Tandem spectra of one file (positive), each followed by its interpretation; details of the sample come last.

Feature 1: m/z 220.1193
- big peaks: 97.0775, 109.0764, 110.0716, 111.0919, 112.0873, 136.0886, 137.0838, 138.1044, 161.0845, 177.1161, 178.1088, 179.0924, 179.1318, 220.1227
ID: Ion formula probably C10H14N5O+. (p = 0.69). RT = 396 s.
Annotated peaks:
- 109.0764 = C6H9N2+
- 110.0716 = C5H8N3+
- 111.0919 = C6H11N2+
- 112.0873 = C5H10N3+
- 137.0838 = C8H11NO+•
- 178.1088 = C8H12N5+
- 220.1227 = C10H14N5O+ precursor

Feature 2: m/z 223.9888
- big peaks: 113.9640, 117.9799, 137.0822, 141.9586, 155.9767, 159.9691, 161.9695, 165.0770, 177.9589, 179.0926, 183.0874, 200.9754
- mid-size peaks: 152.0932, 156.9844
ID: Reads as inorganic or metal-containing ion. A better scan would help confirm this. (p = 0.78). RT = 397 s

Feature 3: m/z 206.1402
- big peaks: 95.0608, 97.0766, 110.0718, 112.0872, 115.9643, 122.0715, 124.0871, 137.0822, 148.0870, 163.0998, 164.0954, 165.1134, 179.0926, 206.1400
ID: Ion formula probably C10H16N5+. (p = 0.68). RT = 397 s.
Annotated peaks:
- 95.0608 = C5H7N2+
- 97.0766 = C5H9N2+
- 110.0718 = C5H8N3+
- 112.0872 = C5H10N3+
- 122.0715 = C6H8N3+
- 124.0871 = C6H10N3+
- 137.0822 = C6H9N4+
- 148.0870 = C8H10N3+
- 165.1134 = C8H13N4+
- 206.1400 = C10H16N5+ precursor

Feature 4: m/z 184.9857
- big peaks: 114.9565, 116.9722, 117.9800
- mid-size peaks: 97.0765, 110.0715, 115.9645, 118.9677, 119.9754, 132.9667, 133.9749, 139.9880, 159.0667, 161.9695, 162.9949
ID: Reads as inorganic or metal-containing ion. (p = 0.80). RT = 399 s

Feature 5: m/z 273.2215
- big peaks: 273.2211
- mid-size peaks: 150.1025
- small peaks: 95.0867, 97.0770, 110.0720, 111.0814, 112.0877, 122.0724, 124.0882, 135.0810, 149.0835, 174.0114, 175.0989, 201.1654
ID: Ion formula probably C19H29O+. A better scan would help confirm this. RT = 399 s

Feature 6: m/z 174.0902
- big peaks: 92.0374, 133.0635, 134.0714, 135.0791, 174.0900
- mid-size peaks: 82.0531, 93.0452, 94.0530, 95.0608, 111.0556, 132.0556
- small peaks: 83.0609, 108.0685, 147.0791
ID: By mass alone: 134.0714 C7H8N3+, 132.0556 C7H6N3+. RT = 400 s

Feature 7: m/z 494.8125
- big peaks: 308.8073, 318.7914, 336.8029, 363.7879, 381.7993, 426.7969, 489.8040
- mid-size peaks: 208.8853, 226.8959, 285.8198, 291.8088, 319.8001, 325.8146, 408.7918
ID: Reads as inorganic or metal-containing ion. (p = 0.80). RT = 400 s

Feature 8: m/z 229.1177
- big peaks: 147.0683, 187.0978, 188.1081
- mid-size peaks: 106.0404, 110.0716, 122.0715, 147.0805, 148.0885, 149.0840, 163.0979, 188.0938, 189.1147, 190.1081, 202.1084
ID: Mass differences fit HCN to 202.1084. By mass alone: 122.0715 C6H8N3+, 110.0716 C5H8N3+, 106.0404 C5H4N3+. RT = 400 s

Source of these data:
Listed for the study as a whole: Homo sapiens, environmental samples
Instrument: Orbitrap (Q-Exactive)
Preparation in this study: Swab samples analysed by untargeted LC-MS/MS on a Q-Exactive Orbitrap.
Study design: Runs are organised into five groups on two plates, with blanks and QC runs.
Sample: material: swab
